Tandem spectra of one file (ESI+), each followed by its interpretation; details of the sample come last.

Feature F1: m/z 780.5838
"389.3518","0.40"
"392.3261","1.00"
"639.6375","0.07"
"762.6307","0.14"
Tentatively the lipid PE O-40:5 (C45H82NO7P, [M+H]+). Eluted at 52.3 min.
Annotated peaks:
392.3261 C21H47NO3P+

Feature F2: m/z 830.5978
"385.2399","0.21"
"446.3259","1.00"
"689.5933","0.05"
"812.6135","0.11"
Best ion formula, uncertain: C49H85NO7P+. Class: Glycerophospholipids. This scan alone may not settle the call. Eluted at 52.4 min.
Annotated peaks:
689.5933 C44H82O3P+

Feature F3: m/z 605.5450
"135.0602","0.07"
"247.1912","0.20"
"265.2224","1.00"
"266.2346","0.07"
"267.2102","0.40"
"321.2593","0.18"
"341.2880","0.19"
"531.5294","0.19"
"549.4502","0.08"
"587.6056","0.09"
Best ion formula, uncertain: C39H73O4+. Eluted at 52.4 min.

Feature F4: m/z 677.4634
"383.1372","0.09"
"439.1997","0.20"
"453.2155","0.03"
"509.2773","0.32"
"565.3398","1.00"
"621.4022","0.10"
Best ion formula, uncertain: C43H66O4P+. Eluted at 52.4 min.
Annotated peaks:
383.1372 C22H24O4P+
439.1997 C26H32O4P+
509.2773 C31H42O4P+
565.3398 C35H50O4P+
621.4022 C39H58O4P+

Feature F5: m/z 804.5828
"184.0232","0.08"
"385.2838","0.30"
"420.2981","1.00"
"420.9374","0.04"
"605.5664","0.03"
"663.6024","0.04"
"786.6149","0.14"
Ion formula C47H83NO7P+; adduct and structure open. Class: Glycerophospholipids. This scan alone may not settle the call. Eluted at 52.6 min.
Annotated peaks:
385.2838 C22H42O3P+
663.6024 C46H79O2+

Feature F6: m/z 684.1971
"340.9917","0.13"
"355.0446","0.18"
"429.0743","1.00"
Reads as siloxane background ion. This scan alone may not settle the call. Eluted at 52.6 min.

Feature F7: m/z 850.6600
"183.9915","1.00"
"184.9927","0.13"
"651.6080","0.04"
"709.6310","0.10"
Tentatively the lipid PC 42:3 (C50H94NO8P, [M+H-H2O]+). This scan alone may not settle the call. Eluted at 52.6 min.
Annotated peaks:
183.9915 C7H5O4P+•

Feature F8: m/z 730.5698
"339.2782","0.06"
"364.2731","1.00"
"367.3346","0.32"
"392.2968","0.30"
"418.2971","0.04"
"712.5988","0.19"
Best ion formula, uncertain: C41H81NO7P+. Class: Glycerophospholipids. This scan alone may not settle the call. Eluted at 52.7 min.
Annotated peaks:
367.3346 C27H43+

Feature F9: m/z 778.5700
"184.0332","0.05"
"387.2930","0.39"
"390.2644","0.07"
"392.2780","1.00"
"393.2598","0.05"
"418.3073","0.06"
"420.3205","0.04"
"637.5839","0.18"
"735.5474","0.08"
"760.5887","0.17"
Best ion formula, uncertain: C45H81NO7P+. Eluted at 52.9 min.
Annotated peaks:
392.2780 C23H38NO4+
418.3073 C29H40NO+
420.3205 C22H47NO4P+

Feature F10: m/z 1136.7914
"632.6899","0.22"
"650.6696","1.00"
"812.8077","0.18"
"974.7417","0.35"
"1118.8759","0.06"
C60H114NO18+; most likely C60H113NO18 as [M+H]+. No structure assigned. This scan alone may not settle the call. Eluted at 52.9 min.
Annotated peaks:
650.6696 C47H86+•
974.7417 C54H104NO13+
Ranked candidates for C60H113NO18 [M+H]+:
CCCCCCCCCCCCCC=CC(O)C(COC1OC(CO)C(OC2OC(CO)C(OC3OC(CO)C(O)C(O)C3O)C(O)C2O)C(O)C1O)NC(=O)CCCCCCCCCCCCCCCCCCCCCCC (0.19)
Gb3Cer d18:0/24:1, CCCCCCCCC=CCCCCCCCCCCCCCC(=O)NC(COC1OC(CO)C(OC2OC(CO)C(OC3OC(CO)C(O)C(O)C3O)C(O)C2O)C(O)C1O)C(O)CCCCCCCCCCCCCCC (0.05)
CCCCCCCCCCCCCC=CC(O)C(COC1OC(CO)C(O)C(OC2OC(CO)C(O)C(O)C2O)C1OC1OC(CO)C(O)C(O)C1O)NC(=O)CCCCCCCCCCCCCCCCCCCCCCC (0.04)
iGb3Cer d18:0/24:1, CCCCCCCCC=CCCCCCCCCCCCCCC(=O)NC(COC1OC(CO)C(OC2OC(CO)C(O)C(OC3OC(CO)C(O)C(O)C3O)C2O)C(O)C1O)C(O)CCCCCCCCCCCCCCC (0.04)
not listed (0.68)

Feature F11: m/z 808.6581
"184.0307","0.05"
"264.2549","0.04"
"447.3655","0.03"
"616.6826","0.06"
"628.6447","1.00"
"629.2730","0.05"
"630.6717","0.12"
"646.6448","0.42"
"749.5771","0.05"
C48H90NO8+; most likely C48H89NO8 as [M+H]+. No structure assigned. Class: Sphingolipids. This scan alone may not settle the call. Eluted at 53.1 min.
Annotated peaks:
646.6448 C43H84NO2+

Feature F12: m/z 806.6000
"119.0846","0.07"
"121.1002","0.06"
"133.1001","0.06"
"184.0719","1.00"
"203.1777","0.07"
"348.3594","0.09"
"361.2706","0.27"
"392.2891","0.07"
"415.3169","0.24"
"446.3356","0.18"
Best ion formula, uncertain: C47H85NO7P+. Eluted at 53.1 min.
Annotated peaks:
119.0846 C9H11+
121.1002 C9H13+
133.1001 C10H13+
184.0719 C5H15NO4P+
203.1777 C15H23+
348.3594 C24H46N+
361.2706 C23H37O3+
392.2891 C20H43NO4P+
415.3169 C27H43O3+
446.3356 C24H49NO4P+

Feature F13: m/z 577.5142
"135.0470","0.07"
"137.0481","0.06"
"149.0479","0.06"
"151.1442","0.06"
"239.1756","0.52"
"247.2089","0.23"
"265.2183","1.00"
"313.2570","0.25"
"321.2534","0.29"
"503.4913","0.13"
Best ion formula, uncertain: C37H69O4+. This scan alone may not settle the call. Eluted at 53.2 min.

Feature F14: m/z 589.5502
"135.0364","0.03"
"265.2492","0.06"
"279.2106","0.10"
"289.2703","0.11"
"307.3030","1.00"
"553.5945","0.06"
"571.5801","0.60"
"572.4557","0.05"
Best ion formula, uncertain: C39H73O3+. Much of the strong signal is not assigned to this ion. Eluted at 53.2 min.

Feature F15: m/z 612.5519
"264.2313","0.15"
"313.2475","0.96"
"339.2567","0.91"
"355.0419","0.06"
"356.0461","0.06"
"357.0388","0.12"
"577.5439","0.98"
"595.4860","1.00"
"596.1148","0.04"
Ion formula C37H74NO5+; adduct and structure open. This scan alone may not settle the call. Much of the strong signal is not assigned to this ion. Eluted at 53.3 min.

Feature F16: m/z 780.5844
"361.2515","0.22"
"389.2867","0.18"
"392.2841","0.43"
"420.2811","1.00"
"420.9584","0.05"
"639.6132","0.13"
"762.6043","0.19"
Ion formula C45H83NO7P+; adduct and structure open. This scan alone may not settle the call. Eluted at 53.4 min.

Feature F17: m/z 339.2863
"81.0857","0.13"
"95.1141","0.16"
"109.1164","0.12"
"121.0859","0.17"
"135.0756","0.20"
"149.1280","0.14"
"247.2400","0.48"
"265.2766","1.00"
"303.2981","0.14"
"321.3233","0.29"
Ion formula C21H39O3+; adduct and structure open. This scan alone may not settle the call. Much of the strong signal is not assigned to this ion. Eluted at 53.5 min.

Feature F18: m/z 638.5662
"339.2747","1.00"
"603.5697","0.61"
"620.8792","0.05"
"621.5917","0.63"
Best ion formula, uncertain: C39H76NO5+. Much of the strong signal is not assigned to this ion. Eluted at 53.5 min.

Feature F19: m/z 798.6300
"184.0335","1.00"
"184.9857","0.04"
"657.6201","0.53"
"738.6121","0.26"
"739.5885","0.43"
Best ion formula, uncertain: C46H89NO7P+. This scan alone may not settle the call. Eluted at 53.6 min.

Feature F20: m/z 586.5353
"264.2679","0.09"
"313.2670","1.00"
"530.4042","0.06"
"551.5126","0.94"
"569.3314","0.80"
Ion formula C35H72NO5+; adduct and structure open. Much of the strong signal is not assigned to this ion. Eluted at 53.6 min.

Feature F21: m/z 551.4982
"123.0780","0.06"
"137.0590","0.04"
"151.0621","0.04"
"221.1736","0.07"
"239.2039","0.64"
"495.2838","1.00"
Ion formula C35H67O4+; adduct and structure open. This scan alone may not settle the call. Eluted at 53.7 min.

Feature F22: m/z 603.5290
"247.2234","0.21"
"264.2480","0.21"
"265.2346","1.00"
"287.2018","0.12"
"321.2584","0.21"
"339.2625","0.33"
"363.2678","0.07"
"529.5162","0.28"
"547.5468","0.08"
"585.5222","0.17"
Best ion formula, uncertain: C39H71O4+. This scan alone may not settle the call. Eluted at 53.7 min.

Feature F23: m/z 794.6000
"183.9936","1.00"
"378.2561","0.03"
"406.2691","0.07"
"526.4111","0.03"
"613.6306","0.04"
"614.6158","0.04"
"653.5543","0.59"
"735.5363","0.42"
Best ion formula, uncertain: C46H85NO7P+. This scan alone may not settle the call. Eluted at 53.7 min.

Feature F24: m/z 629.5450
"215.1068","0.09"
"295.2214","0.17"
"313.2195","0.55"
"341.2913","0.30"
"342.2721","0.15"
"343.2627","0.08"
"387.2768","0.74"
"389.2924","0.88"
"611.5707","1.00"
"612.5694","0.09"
Ion formula C41H73O4+; adduct and structure open. This scan alone may not settle the call. Much of the strong signal is not assigned to this ion. Eluted at 53.9 min.

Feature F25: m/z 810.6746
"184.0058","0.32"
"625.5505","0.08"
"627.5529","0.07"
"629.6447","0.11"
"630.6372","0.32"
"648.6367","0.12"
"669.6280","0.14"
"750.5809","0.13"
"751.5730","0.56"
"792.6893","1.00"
Best ion formula, uncertain: C48H92NO8+. This scan alone may not settle the call. Much of the strong signal is not assigned to this ion. Eluted at 54.1 min.

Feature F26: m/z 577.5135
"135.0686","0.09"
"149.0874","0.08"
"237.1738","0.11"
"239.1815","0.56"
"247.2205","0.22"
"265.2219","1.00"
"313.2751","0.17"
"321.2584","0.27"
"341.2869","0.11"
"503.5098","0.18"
Best ion formula, uncertain: C37H69O4+. This scan alone may not settle the call. Eluted at 54.1 min.

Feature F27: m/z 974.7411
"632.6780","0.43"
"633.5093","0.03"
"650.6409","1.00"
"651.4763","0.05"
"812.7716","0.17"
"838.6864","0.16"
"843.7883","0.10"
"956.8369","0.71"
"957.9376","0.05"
Likely the lipid Hex2Cer 42:1;O2 (C54H103NO13, [M+H]+). Eluted at 54.2 min.
Annotated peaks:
650.6409 C42H84NO3+
838.6864 C53H92NO6+

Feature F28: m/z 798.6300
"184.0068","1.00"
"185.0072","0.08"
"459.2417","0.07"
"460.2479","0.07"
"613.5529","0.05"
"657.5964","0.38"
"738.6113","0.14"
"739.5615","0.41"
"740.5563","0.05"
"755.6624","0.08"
Best ion formula, uncertain: C44H90NNaO7P+. This ion alone may not settle the call. Eluted at 54.6 min.

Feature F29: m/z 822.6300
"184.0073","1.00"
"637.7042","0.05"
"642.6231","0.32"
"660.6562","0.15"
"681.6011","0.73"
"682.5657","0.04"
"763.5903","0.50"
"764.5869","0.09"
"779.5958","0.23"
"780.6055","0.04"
Best ion formula, uncertain: C48H89NO7P+. This scan alone may not settle the call. Eluted at 54.6 min.

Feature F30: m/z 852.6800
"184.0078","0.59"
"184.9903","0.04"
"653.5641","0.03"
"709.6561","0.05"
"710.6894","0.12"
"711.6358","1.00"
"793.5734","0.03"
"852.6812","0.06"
Best ion formula, uncertain: C50H95NO7P+. This scan alone may not settle the call. Eluted at 54.8 min.
Annotated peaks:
709.6561 C45H90O3P+
711.6358 C44H88O4P+
852.6812 C50H95NO7P+ precursor

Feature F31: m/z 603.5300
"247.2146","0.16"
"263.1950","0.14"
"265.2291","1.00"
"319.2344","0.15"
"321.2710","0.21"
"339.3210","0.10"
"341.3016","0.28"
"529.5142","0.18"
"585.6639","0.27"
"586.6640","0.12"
Best ion formula, uncertain: C39H71O4+. Eluted at 54.8 min.

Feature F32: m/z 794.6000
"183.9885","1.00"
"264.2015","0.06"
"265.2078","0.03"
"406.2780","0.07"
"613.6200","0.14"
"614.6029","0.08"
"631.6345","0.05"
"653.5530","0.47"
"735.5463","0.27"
Best ion formula, uncertain: C46H85NO7P+. Eluted at 54.8 min.

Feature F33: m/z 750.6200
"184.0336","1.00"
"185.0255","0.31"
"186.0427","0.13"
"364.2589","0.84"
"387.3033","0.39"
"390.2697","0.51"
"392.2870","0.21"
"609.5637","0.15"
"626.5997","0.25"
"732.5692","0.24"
Best ion formula, uncertain: C45H84NO7+. This scan alone may not settle the call. Much of the strong signal is not assigned to this ion. Eluted at 55.0 min.

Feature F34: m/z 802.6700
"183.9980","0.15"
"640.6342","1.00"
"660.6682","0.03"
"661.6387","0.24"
Likely the lipid HexCer 40:0;O3 (C46H91NO9, [M+H]+). This scan alone may not settle the call. Eluted at 55.2 min.
Annotated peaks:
183.9980 C7H4O6+•
640.6342 C44H82NO+

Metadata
Species: Homo sapiens
MS platform: LTQ Orbitrap Velos
Preparation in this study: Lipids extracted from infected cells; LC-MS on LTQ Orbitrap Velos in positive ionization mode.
Run details: treatment: mock infection; strain: 2B4; material: cells; dose: MOI 5; time: 72 h post-infection; method: lipidomics, positive ionization, LTQ Orbitrap Velos
Data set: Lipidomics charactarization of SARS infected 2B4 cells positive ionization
Keywords: proteomics
MassIVE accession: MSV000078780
